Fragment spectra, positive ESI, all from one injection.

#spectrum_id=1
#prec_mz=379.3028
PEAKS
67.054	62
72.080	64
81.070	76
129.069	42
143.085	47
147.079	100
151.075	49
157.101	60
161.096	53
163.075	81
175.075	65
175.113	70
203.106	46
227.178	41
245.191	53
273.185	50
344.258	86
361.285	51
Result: Ion formula probably C22H39N2O3+. (p = 0.74). Elutes at 4.8 min.
Peak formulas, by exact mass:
  67.054 C5H7+
  72.080 C4H10N+
  81.070 C6H9+
  129.069 C10H9+
  143.085 C11H11+
  147.079 C10H11O+
  151.075 C9H11O2+
  157.101 C12H13+
  161.096 C11H13O+
  163.075 C10H11O2+
  175.075 C11H11O2+
  175.113 C12H15O+
  203.106 C13H15O2+
  245.191 C17H25O+
  344.258 C22H34NO2+ loss of H2O + NH3
  361.285 C22H37N2O2+ loss of H2O

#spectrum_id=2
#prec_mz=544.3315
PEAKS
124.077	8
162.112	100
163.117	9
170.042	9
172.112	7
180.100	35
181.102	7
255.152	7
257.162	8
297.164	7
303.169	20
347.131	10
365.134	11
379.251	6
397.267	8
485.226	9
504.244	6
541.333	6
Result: Likely formula C31H45NO7 ([M+H]+, ion C31H46NO7+). Class: Steroids and steroid derivatives. A better scan would help confirm this. (p = 0.87). Elutes at 5.3 min.
Candidates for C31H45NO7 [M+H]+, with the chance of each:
  CC(CCC(=O)Nc1ccc(O)c(C(=O)O)c1)C1CCC2C3C(O)CC4CC(O)CCC4(C)C3CC(O)C12C (in silico): 15%
  not listed: 85%
Peak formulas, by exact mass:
  162.112 C7H16NO3+
  170.042 C7H8NO4+
  172.112 C12H14N+
  180.100 C10H14NO2+
  297.164 C23H21+
  397.267 C26H37O3+

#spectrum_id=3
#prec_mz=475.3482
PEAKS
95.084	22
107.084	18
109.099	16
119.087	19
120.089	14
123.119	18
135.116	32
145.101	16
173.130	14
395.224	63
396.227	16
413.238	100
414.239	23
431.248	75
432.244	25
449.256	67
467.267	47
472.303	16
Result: Ion formula probably C29H47O5+. This spectrum alone may not be enough to confirm it. Some main peaks are unassigned, so the spectrum may be mixed. Elutes at 5.3 min.

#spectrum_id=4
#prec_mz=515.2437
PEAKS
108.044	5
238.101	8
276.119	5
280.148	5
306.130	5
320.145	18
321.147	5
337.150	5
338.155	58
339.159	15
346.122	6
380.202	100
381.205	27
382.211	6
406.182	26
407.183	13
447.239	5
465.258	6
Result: Likely formula C31H31FN2O4 ([M+H]+, ion C31H32FN2O4+). (p = 0.84). Elutes at 5.7 min.
Candidates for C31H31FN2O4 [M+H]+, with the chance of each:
  CC(C)c1c(C(=O)Nc2ccc(O)cc2)c(-c2ccccc2)c(-c2ccc(F)cc2)n1CCCCC(=O)O (in silico): 16%
  not listed: 84%
Peak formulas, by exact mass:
  238.101 C16H13FN+
  280.148 C19H19FN+
  337.150 C20H21N2O3+
  346.122 C22H17FNO2+

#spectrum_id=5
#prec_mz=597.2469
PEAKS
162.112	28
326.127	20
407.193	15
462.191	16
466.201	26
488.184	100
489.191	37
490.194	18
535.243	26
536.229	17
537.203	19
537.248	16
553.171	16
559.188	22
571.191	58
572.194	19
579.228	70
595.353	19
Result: Tentatively ortho-Hydroxyatorvastatin, CC(C)c1c(C(=O)Nc2ccccc2O)c(-c2ccccc2)c(-c2ccc(F)cc2)n1CCC(O)CC(O)CC(=O)O (C33H35FN2O6, [M+Na]+). Class: Pyrroles. This ion alone may not settle the call. (p = 0.51). Elutes at 5.7 min.
Peak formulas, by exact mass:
  162.112 C7H16NO3+
  537.203 C32H31FNaO5+ loss of CH4N2O
  553.171 C30H27FN2NaO6+ loss of C3H8
  579.228 C33H33FN2NaO5+ loss of H2O

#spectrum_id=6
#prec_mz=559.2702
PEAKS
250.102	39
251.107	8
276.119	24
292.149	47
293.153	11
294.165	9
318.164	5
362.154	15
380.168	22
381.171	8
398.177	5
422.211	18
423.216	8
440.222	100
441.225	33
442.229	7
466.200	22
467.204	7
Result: Likely formula C33H35FN2O5 ([M+H]+, ion C33H36FN2O5+). Class: Pyrroles. (p = 0.84). Elutes at 5.9 min.
Peak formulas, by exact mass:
  250.102 C17H13FN+
  292.149 C20H19FN+
  294.165 C20H21FN+
  318.164 C22H21FN+

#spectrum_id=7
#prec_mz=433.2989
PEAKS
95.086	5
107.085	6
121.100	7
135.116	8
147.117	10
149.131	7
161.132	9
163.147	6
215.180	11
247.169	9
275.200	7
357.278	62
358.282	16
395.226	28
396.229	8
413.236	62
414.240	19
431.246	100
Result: Ion formula probably C26H41O5+. Some main peaks are unassigned, so the spectrum may be mixed. Elutes at 6.0 min.

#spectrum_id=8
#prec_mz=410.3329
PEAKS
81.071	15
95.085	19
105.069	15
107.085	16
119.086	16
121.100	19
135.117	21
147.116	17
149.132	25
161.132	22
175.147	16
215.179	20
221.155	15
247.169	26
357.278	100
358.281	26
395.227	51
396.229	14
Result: [M+NH4]+ of C24H40O4; probably Deoxycholic acid, CC(CCC(=O)O)C1CCC2C3CCC4CC(O)CCC4(C)C3CC(O)C12C or a near isomer. Class: Steroids and steroid derivatives. A better scan would help confirm this. (p = 0.76). Elutes at 6.0 min.
Candidates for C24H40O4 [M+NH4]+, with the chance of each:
  Deoxycholic acid, CC(CCC(=O)O)C1CCC2C3CCC4CC(O)CCC4(C)C3CC(O)C12C: 10%
  Hyodeoxycholic acid, CC(CCC(=O)O)C1CCC2C3CC(O)C4CC(O)CCC4(C)C3CCC12C: 7%
  CC1CCC2(C)C(C1)CC(O)C1C3CCC(C(C)CCC(=O)O)C3C(O)CC12: 7%
  CC(CCC(=O)O)C1CCC2C3CCC4CCC(O)C(O)C4(C)C3CCC12C: 6%
  CC(CCC(=O)O)C1CCC2C3CCC4CC(O)CCC4(C)C3C(O)CC12C: 6%
  not listed: 64%
Peak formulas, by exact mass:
  81.071 C6H9+
  95.085 C7H11+
  105.069 C8H9+
  107.085 C8H11+
  119.086 C9H11+
  121.100 C9H13+
  135.117 C10H15+
  147.116 C11H15+
  149.132 C11H17+
  161.132 C12H17+
  175.147 C13H19+
  215.179 C16H23+
  221.155 C14H21O2+
  357.278 C24H37O2+ loss of 2 H2O + NH3

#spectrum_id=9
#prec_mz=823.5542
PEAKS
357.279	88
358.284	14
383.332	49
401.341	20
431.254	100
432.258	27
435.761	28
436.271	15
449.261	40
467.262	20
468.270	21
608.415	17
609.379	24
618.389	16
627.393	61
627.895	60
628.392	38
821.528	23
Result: Ion formula probably C48H80KO8+. This ion alone may not settle the call. (p = 0.86). Elutes at 6.0 min.
Peak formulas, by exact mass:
  357.279 C24H37O2+
  383.332 C27H43O+
  401.341 C27H45O2+
  467.262 C25H39O8+
  609.379 C32H58KO8+
  627.393 C36H60KO6+

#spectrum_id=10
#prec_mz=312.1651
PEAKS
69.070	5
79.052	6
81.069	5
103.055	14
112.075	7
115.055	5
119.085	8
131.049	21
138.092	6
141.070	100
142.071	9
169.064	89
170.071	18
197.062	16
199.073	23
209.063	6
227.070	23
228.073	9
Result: Ion formula probably C16H26NO3S+. (p = 0.63). Elutes at 6.1 min.
Peak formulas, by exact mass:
  69.070 C5H9+
  79.052 C6H7+
  81.069 C6H9+
  112.075 C6H10NO+
  115.055 C9H7+
  119.085 C9H11+
  131.049 C9H7O+
  138.092 C8H12NO+
  141.070 C11H9+
  169.064 C12H9O+
  197.062 C10H13O2S+
  209.063 C11H13O2S+
  227.070 C11H15O3S+ loss of C5H11N

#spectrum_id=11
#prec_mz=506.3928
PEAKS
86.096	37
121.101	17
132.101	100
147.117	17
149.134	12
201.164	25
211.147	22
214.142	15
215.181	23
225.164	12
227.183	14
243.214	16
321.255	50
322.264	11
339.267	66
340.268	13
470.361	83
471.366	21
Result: [M+H]+ of C30H51NO5; probably leucinodeoxycholic acid, CC(C)CC(NC(=O)CCC(C)C1CCC2C3CCC4CC(O)CCC4(C)C3CC(O)C12C)C(=O)O or a near isomer. Class: Steroids and steroid derivatives. (p = 0.74). Elutes at 6.2 min.
Candidates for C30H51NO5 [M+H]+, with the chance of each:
  leucinodeoxycholic acid, CC(C)CC(NC(=O)CCC(C)C1CCC2C3CCC4CC(O)CCC4(C)C3CC(O)C12C)C(=O)O: 74%
  Ile-DCA, CCC(C)C(NC(=O)CCC(C)C1CCC2C3CCC4CC(O)CCC4(C)C3CC(O)C12C)C(=O)O: 3%
  not listed: 23%
Peak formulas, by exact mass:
  86.096 C5H12N+
  121.101 C9H13+
  132.101 C6H14NO2+
  147.117 C11H15+
  201.164 C15H21+
  211.147 C16H19+
  214.142 C11H20NO3+
  225.164 C17H21+
  470.361 C30H48NO3+ loss of 2 H2O

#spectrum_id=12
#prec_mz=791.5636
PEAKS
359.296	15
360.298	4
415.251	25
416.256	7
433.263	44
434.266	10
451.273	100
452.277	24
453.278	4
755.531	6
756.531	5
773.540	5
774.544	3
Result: Ion formula C48H80KO6+; adduct and structure open. This ion alone may not settle the call. Some main peaks are unassigned, so the spectrum may be mixed. Elutes at 6.9 min.

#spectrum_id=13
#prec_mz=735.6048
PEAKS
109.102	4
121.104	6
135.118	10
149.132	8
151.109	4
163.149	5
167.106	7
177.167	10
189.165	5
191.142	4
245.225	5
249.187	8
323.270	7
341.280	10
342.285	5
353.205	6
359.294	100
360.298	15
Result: [M+H]+ of C48H78O5; a weak lead is CC(CCC(=O)OC1CCC2(C)C(CCC3C2CCC2(C)C(C(C)CCC(=O)O)CCC32)C1)C1CCC2C3CCC4CC(O)CCC4(C)C3CCC12C or something close to it. (p = 0.51). Elutes at 7.0 min.
Candidates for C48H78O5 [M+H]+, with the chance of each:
  CC(CCC(=O)OC1CCC2(C)C(CCC3C2CCC2(C)C(C(C)CCC(=O)O)CCC32)C1)C1CCC2C3CCC4CC(O)CCC4(C)C3CCC12C: 25%
  CC(CCC(=O)OC(=O)CCC(C)C1CCC2C3CCC4CC(O)CCC4(C)C3CCC12C)C1CCC2C3CCC4CC(O)CCC4(C)C3CCC12C: 4%
  not listed: 71%
Peak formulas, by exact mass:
  135.118 C10H15+
  149.132 C11H17+
  151.109 C10H15O+
  163.149 C12H19+
  167.106 C10H15O2+
  189.165 C14H21+
  191.142 C13H19O+
  245.225 C18H29+
  323.270 C24H35+
  341.280 C24H37O+
  353.205 C23H29O3+
  359.294 C24H39O2+

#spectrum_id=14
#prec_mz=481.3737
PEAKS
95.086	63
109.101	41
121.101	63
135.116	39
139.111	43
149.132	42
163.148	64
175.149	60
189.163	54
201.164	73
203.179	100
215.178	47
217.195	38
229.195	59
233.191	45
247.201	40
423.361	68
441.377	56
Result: Likely formula C30H50O3 ([M+Na]+, ion C30H50NaO3+). (p = 0.85). Elutes at 7.3 min.
Peak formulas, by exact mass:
  95.086 C7H11+
  109.101 C8H13+
  121.101 C9H13+
  135.116 C10H15+
  139.111 C9H15O+
  149.132 C11H17+
  163.148 C12H19+
  189.163 C14H21+
  201.164 C15H21+
  203.179 C15H23+
  215.178 C16H23+
  217.195 C16H25+
  229.195 C17H25+
  233.191 C16H25O+
  247.201 C15H28NaO+

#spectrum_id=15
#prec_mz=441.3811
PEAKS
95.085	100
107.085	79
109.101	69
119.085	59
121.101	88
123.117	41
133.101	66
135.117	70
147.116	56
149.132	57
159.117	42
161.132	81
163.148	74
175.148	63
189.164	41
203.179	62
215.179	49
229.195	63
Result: Likely formula C30H48O2 ([M+H]+, ion C30H49O2+). Class: Prenol lipids. (p = 0.82). Elutes at 7.3 min.
Candidates, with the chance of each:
  Soyaspongenol C, CC1(C)C=CC2(C)CCC3(C)C(=CCC4C5(C)CCC(O)C(C)(CO)C5CCC43C)C2C1 as [M+H]+: 29%
  soyasapogenol B, CC1(C)CC(O)C2(C)CCC3(C)C(=CCC4C5(C)CCC(O)C(C)(CO)C5CCC43C)C2C1 as [M+H-H2O]+: 8%
  CC1C(=O)CCC2C1(C)CCC1C2(C)CCC2(C)C3CC(C)(CO)CCC3(CO)CCC12C as [M+H-H2O]+: 3%
  not listed: 60%
Peak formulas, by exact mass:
  95.085 C7H11+
  107.085 C8H11+
  109.101 C8H13+
  119.085 C9H11+
  121.101 C9H13+
  123.117 C9H15+
  133.101 C10H13+
  135.117 C10H15+
  147.116 C11H15+
  149.132 C11H17+
  159.117 C12H15+
  161.132 C12H17+
  163.148 C12H19+
  175.148 C13H19+
  189.164 C14H21+
  203.179 C15H23+
  215.179 C16H23+
  229.195 C17H25+

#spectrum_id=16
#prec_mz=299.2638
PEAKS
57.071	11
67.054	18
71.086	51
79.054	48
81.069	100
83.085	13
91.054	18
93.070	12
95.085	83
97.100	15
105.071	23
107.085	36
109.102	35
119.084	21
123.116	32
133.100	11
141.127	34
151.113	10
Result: A weak lead: FA 18:1;O, C18H34O3, [M+H]+. (p = 0.54). Elutes at 7.3 min.
Peak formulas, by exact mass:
  57.071 C4H9+
  67.054 C5H7+
  71.086 C5H11+
  79.054 C6H7+
  81.069 C6H9+
  83.085 C6H11+
  91.054 C7H7+
  93.070 C7H9+
  95.085 C7H11+
  97.100 C7H13+
  105.071 C8H9+
  107.085 C8H11+
  109.102 C8H13+
  119.084 C9H11+
  123.116 C9H15+
  133.100 C10H13+
  141.127 C9H17O+
  151.113 C10H15O+

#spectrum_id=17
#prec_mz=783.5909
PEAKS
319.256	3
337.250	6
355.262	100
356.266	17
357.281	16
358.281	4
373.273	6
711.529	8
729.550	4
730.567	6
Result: Ion formula probably C48H79O8+. (p = 0.63). Elutes at 8.2 min.
Candidates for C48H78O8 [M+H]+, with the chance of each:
  CC(CCC(=O)O)C1CCC2C3C(O)CC4CC(OC(=O)CCC(C)C5CCC6C7C(O)CC8CC(O)CCC8(C)C7CC(O)C56C)CCC4(C)C3CCC12C: 25%
  CC(CCC(=O)OC(=O)CCC(C)C1CCC2C3C(O)CC4CC(O)CCC4(C)C3CC(O)C12C)C1CCC2C3C(O)CC4CC(O)CCC4(C)C3CCC12C: 16%
  CC(CCC(=O)OC1CCC2(C)C(C1)CC(O)C1C2CC(O)C2(C)C(C(C)CCC(=O)O)CCC12)C1CCC2C3C(O)CC4CC(O)CCC4(C)C3CCC12C: 12%
  CC(CCC(=O)OC1CCC2(C)C(C1)CC(O)C1C2CC(O)C2(C)C(C(C)CCC(=O)O)CCC12)C1CCC2C3CCC4CC(O)CCC4(C)C3CC(O)C12C: 5%
  not listed: 42%
Peak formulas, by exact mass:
  337.250 C24H33O+
  355.262 C24H35O2+
  357.281 C24H37O2+
  373.273 C24H37O3+
  711.529 C48H71O4+ loss of H8O4
  729.550 C48H73O5+ loss of 3 H2O

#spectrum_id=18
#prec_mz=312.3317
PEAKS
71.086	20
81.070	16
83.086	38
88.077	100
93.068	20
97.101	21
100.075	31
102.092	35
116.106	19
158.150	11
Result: Likely formula C20H41NO ([M+H]+, ion C20H42NO+). (p = 0.76). Elutes at 9.2 min.
Candidates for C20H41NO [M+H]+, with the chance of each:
  Icosanamide, CCCCCCCCCCCCCCCCCCCC(N)=O: 17%
  not listed: 83%
Peak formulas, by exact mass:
  71.086 C5H11+
  81.070 C6H9+
  83.086 C6H11+
  88.077 C4H10NO+
  93.068 C7H9+
  97.101 C7H13+
  100.075 C5H10NO+
  102.092 C5H12NO+
  116.106 C6H14NO+

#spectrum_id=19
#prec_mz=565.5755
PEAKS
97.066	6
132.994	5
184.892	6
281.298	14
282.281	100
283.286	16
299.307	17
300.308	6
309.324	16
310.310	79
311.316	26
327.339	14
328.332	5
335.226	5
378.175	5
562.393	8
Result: Ion formula C36H73N2O2+; adduct and structure open. Class: Fatty Acyls. (p = 1.00). Elutes at 9.7 min.
Peak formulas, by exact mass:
  97.066 C6H9O+
  299.307 C18H39N2O+
  309.324 C20H41N2+
  310.310 C20H40NO+
  327.339 C20H43N2O+

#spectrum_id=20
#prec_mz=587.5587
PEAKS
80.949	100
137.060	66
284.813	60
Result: Likely inorganic or metal-containing ion. A better scan would help confirm this. (p = 0.73). Elutes at 9.7 min.

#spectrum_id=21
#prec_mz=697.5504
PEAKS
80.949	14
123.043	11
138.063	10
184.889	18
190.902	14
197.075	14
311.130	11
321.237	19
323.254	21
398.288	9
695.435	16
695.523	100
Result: Likely inorganic or metal-containing ion. (p = 0.80). Elutes at 9.8 min.

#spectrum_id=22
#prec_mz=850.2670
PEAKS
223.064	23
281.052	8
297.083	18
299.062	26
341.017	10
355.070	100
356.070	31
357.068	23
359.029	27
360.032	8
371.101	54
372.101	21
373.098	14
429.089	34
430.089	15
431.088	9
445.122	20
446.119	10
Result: Likely siloxane background ion. (p = 0.95). Elutes at 10.4 min.

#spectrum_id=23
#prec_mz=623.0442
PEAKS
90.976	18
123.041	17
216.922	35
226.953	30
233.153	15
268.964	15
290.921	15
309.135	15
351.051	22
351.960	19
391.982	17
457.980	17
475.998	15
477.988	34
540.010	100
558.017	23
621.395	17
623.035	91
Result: Likely inorganic or metal-containing ion. A better scan would help confirm this. (p = 0.65). Elutes at 11.6 min.

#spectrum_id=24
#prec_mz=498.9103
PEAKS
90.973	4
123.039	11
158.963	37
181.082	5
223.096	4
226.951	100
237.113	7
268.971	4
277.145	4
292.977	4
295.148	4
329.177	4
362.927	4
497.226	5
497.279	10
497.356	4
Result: Likely inorganic or metal-containing ion. A better scan would help confirm this. (p = 0.78). Elutes at 11.7 min.

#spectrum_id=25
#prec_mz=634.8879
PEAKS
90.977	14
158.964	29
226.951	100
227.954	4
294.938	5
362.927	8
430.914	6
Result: Likely inorganic or metal-containing ion. (p = 0.80). Elutes at 12.1 min.

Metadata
Source: Homo sapiens
Instrument: maXis
Preparation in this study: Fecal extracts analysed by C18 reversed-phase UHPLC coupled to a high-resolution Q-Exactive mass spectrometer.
Clinical group: inflammatory bowel disease
Material: feces
Data set: IBD Severity Part 2 Human Samples
Accession: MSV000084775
